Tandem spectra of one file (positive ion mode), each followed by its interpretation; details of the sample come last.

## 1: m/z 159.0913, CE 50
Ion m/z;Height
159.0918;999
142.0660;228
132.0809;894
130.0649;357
Likely formula C10H10N2 ([M+H]+, ion C10H11N2+). Estimated probability 0.81. Retention 352 s.
Structure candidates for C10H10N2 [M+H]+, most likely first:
1,2,3,4-tetrahydropyrrolo[2,3-b]indole, c1ccc2c3c([nH]c2c1)NCC3: 0.15
not listed: 0.85
Annotated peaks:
159.0918 precursor
132.0809 C9H10N+ loss of HCN
130.0649 C9H8N+ loss of CH3N

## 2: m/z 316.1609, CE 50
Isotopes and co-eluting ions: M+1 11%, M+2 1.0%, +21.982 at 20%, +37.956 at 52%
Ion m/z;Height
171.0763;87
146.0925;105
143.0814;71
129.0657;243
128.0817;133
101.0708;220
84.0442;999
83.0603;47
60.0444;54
Likely N2-Acetyl-glutaminyl-glutamamide, CC(=O)NC(CCC(N)=O)C(=O)NC(CCC(N)=O)C(N)=O or a close isomer (C12H21N5O5, [M+H]+). Estimated probability 0.78. Retention 361 s.
Structure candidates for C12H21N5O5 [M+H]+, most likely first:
N2-Acetyl-glutaminyl-glutamamide, CC(=O)NC(CCC(N)=O)C(=O)NC(CCC(N)=O)C(N)=O: 0.78
not listed: 0.22
Annotated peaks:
171.0763 C7H11N2O3+ loss of C5H11N3O2
146.0925 C5H12N3O2+ loss of C7H10N2O3
143.0814 C6H11N2O2+ loss of C6H11N3O3
129.0657 C5H9N2O2+ loss of C7H13N3O3
128.0817 C5H10N3O+ loss of C7H12N2O4
101.0708 C4H9N2O+
84.0442 C4H6NO+
83.0603 C4H7N2+
60.0444 C2H6NO+

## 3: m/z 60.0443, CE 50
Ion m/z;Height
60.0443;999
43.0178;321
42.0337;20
Ion formula C2H6NO+; adduct and structure open. Estimated probability 1.00. Retention 361 s.
Annotated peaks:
60.0443 precursor
43.0178 C2H3O+ loss of NH3
42.0337 C2H4N+ loss of H2O

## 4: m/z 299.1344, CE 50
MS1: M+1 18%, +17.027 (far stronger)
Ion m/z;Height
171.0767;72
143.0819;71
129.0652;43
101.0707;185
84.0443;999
Likely formula C12H18N4O5 ([M+H]+, ion C12H19N4O5+). Estimated probability 0.74. Retention 362 s.
Structure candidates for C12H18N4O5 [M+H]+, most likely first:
CC(=O)NC(CCC(N)=O)C(=O)NC1CCC(=O)NC1=O (in silico): 0.16
CC(=O)NC(CCC(N)=O)C(=O)NC(=O)C1CCC(=O)N1 (in silico): 0.03
not listed: 0.81
Annotated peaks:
171.0767 C7H11N2O3+ loss of C5H8N2O2
143.0819 C6H11N2O2+ loss of C6H8N2O3
129.0652 C5H9N2O2+ loss of C7H10N2O3
101.0707 C4H9N2O+ loss of C8H10N2O4
84.0443 C4H6NO+

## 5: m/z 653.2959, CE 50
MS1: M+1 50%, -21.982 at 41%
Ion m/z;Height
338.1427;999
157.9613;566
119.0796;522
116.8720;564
Likely formula C12H21N5O5 ([2M+Na]+, ion C24H42N10NaO10+). Another ion of the same compound would help confirm this. Estimated probability 0.89. Retention 362 s.

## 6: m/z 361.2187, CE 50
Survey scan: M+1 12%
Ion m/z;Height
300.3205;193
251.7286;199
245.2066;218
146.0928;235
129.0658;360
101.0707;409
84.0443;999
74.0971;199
Low-mass fragments fit 129.0658 C5H9N2O2+, 101.0707 C4H9N2O+, 84.0443 C4H6NO+. Formula candidates: C14H29N6O5+ (score 0.40, explains 50%). Retention 363 s.

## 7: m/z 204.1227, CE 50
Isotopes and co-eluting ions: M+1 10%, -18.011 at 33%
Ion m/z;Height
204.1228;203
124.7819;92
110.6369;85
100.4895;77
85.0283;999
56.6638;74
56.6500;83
Ion formula C9H18NO4+; adduct and structure open. This scan alone may not settle the call. Estimated probability 0.97. Retention 365 s.
Annotated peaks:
204.1228 precursor
85.0283 C4H5O2+ loss of C5H13NO2

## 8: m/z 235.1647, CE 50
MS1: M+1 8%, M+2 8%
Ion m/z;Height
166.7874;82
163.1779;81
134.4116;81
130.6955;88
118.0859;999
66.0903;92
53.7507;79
Ion formula C10H23N2O4+; adduct and structure open. Estimated probability 0.91. Retention 370 s.
Annotated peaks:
118.0859 C5H12NO2+ loss of C5H11NO2

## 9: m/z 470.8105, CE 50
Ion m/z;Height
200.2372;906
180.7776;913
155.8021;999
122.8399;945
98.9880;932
Reads as inorganic or metal-containing ion. Estimated probability 0.65. Retention 370 s.

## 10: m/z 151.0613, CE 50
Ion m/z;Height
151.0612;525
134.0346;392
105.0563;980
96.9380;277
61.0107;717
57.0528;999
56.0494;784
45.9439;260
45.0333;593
Ion formula C5H12NO2S+; adduct and structure open. The selected precursor is its M+1 isotope peak. Retention 371 s.

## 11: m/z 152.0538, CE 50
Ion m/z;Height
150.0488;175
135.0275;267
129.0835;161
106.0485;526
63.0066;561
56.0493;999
Mass differences fit NH3 to 135.0275, CH2O2 to 106.0485. Retention 377 s.

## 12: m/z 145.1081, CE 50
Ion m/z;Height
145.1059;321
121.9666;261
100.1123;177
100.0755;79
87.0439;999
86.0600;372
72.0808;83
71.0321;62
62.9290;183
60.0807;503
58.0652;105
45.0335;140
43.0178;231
Low-mass fragments fit 100.1123 C6H14N+, 100.0755 C5H10NO+, 87.0439 C4H7O2+, 86.0600 C4H8NO+, 72.0808 C4H10N+, 60.0807 C3H10N+, 58.0652 C3H8N+. The spectrum may be mixed. Retention 385 s.

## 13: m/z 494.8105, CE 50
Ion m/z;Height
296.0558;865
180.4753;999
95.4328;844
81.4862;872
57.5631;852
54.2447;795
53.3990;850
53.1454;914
Reads as inorganic or metal-containing ion. This scan alone may not settle the call. Estimated probability 0.78. Retention 393 s.

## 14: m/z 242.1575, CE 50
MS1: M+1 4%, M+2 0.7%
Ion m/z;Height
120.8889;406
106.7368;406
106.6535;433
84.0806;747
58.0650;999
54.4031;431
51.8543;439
Best ion formula, uncertain: C12H21N2O3+. The selected precursor is its M+1 isotope peak. Retention 396 s.

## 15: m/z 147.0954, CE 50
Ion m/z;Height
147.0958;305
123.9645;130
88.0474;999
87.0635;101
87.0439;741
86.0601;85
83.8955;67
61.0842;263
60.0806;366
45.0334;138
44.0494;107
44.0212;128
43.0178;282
Ion formula C5H12N3O2+; adduct and structure open. The selected precursor is its M+1 isotope peak. Estimated probability 0.98. The spectrum may be mixed. Retention 397 s.

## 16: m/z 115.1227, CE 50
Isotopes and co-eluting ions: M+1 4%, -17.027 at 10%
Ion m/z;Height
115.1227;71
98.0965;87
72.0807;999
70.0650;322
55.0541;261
Likely formula C6H14N2 ([M+H]+, ion C6H15N2+). Estimated probability 0.74. Retention 398 s.
Structure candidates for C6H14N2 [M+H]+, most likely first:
2,4,5-trimethylimidazolidine, CC1NC(C)C(C)N1: 0.05
2-methyl-1,3-diazepane, CC1NCCCCN1: 0.04
N'-ethenylbutane-1,4-diamine, C=CNCCCCN: 0.04
2-(aziridin-1-yl)-2-methylpropan-1-amine, CC(C)(CN)N1CC1: 0.03
not listed: 0.84
Annotated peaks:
115.1227 precursor
98.0965 C6H12N+ loss of NH3
72.0807 C4H10N+ loss of C2H5N
70.0650 C4H8N+ loss of C2H7N
55.0541 C4H7+ loss of C2H8N2

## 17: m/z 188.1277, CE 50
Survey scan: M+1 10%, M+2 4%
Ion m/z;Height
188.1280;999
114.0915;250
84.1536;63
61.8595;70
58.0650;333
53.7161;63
Ion formula C9H18NO3+; adduct and structure open. Estimated probability 0.99. Retention 399 s.
Annotated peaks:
188.1280 precursor
114.0915 C6H12NO+ loss of C3H6O2
58.0650 C3H8N+ loss of C6H10O3

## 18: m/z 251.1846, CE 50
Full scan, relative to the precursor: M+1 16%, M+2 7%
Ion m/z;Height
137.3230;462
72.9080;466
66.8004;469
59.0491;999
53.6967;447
Ion formula C12H27O5+; adduct and structure open. This scan alone may not settle the call. Some main peaks are unassigned, so the spectrum may be mixed. Retention 400 s.

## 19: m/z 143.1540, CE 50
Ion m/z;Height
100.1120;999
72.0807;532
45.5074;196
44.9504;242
Ion formula C8H19N2+; adduct and structure open. Estimated probability 1.00. Retention 401 s.
Annotated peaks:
100.1120 C6H14N+ loss of C2H5N
72.0807 C4H10N+ loss of C4H9N

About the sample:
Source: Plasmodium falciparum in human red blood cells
Acquired on: Thermo Orbitrap Exploris 240
Time: 12 h
Health: infected
Material: red blood cells
Dose: 41 µM
Strain: PfD7-GFP
Sample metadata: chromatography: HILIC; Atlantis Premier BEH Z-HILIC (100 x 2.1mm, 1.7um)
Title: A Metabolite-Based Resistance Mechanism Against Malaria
